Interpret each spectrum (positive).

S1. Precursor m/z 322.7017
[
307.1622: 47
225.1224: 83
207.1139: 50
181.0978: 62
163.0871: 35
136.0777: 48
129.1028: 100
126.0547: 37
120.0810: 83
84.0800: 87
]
Low-mass fragments fit 120.0810 C8H10N+, 84.0800 C5H10N+. tR 2.7 min.

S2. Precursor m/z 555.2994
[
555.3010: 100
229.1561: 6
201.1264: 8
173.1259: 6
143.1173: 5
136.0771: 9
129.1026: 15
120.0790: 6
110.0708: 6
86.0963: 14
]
Low-mass fragments fit 110.0708 C5H8N3+, 86.0963 C5H12N+. tR 3.1 min.

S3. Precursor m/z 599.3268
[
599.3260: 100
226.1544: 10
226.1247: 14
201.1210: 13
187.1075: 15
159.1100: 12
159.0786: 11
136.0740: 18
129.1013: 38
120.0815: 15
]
Unknown. tR 3.2 min.

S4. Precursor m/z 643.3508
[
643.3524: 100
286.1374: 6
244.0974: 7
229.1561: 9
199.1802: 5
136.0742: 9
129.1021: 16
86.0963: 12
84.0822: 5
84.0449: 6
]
Low-mass fragments fit 86.0963 C5H12N+, 84.0449 C4H6NO+. tR 3.3 min.

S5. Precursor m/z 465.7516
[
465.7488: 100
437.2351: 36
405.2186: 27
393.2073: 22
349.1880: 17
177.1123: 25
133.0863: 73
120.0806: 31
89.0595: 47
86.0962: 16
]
Low-mass fragments fit 120.0806 C8H10N+, 89.0595 C4H9O2+, 86.0962 C5H12N+. tR 3.7 min.

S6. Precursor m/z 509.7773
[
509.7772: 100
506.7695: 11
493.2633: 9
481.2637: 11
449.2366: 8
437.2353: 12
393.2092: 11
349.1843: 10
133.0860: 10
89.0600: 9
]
Low-mass fragments fit 89.0600 C4H9O2+. tR 3.8 min.

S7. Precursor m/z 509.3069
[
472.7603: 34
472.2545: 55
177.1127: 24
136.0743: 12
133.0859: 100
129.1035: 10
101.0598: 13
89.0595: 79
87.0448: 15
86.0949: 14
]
Low-mass fragments fit 101.0598 C5H9O2+, 89.0595 C4H9O2+. tR 3.8 min.

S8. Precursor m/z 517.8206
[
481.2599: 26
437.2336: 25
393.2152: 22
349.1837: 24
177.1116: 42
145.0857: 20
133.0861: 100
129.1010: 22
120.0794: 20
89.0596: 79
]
Low-mass fragments fit 145.0857 C7H13O3+, 89.0596 C4H9O2+. tR 3.8 min.

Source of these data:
Species: Homo sapiens
Mass spectrometer: maXis
Preparation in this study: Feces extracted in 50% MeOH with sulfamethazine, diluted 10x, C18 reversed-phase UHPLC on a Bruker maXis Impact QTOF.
Material: feces
Clinical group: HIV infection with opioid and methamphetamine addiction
Treatment: with buffer
Extract: 50% methanol
Method: C18 RP-UHPLC, Bruker maXis Impact
Study: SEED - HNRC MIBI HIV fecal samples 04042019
Tags: CMI, SEED, HIV, fecal, Human
